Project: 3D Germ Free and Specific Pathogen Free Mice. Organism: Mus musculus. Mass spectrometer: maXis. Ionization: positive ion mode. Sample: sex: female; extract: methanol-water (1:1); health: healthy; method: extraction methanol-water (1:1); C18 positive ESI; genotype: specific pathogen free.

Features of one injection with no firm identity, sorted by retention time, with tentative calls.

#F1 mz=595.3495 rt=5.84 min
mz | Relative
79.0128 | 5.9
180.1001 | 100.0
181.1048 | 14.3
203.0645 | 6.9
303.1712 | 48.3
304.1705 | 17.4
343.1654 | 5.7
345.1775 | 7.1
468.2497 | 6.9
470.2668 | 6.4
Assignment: Best ion formula, uncertain: C33H47N4O6+. (p = 0.55)

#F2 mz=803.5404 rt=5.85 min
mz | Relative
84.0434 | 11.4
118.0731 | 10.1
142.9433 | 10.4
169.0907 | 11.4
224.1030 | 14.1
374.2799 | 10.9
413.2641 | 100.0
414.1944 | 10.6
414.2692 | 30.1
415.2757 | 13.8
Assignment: Best ion formula, uncertain: C48H76NaO8+. This scan alone may not settle the call. (p = 0.80)

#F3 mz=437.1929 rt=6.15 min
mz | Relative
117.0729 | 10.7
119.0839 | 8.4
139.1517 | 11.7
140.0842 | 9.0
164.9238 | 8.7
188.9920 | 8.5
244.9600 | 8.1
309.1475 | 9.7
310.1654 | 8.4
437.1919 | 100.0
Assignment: Best ion formula, uncertain: C24H30NaO6+. This scan alone may not settle the call.

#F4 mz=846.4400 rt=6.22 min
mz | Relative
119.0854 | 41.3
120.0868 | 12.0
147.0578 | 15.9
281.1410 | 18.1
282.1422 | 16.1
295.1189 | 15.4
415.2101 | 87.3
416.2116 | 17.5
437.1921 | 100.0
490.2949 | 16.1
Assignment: Best ion formula, uncertain: C48H64NO12+. This ion alone may not settle the call. (p = 0.75)

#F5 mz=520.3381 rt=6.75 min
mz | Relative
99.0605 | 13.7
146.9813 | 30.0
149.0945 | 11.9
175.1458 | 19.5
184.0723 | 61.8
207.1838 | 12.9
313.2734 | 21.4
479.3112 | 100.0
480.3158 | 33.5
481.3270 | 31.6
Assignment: Ion formula C26H51NO7P+; adduct and structure open. This scan alone may not settle the call. (p = 0.96)

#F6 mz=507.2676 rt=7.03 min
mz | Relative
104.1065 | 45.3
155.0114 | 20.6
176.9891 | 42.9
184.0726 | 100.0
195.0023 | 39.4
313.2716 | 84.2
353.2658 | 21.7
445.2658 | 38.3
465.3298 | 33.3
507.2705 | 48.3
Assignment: Fragments with one fitting formula: 104.1065 C5H14NO+. Often a marker: 104.1065 (choline); isomers are possible.

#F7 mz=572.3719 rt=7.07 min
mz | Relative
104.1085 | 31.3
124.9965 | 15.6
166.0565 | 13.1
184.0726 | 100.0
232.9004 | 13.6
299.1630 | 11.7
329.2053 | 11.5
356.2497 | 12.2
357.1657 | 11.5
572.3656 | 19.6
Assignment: Likely formula C30H54NO7P ([M+H]+, ion C30H55NO7P+). Likely class: Glycerophospholipids. (p = 0.76)

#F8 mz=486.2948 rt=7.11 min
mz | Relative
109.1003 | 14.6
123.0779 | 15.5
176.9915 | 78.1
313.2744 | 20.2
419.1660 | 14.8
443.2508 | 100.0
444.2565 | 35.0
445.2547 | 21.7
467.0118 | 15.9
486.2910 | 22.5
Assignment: Best ion formula, uncertain: C23H46NNaO6P+.
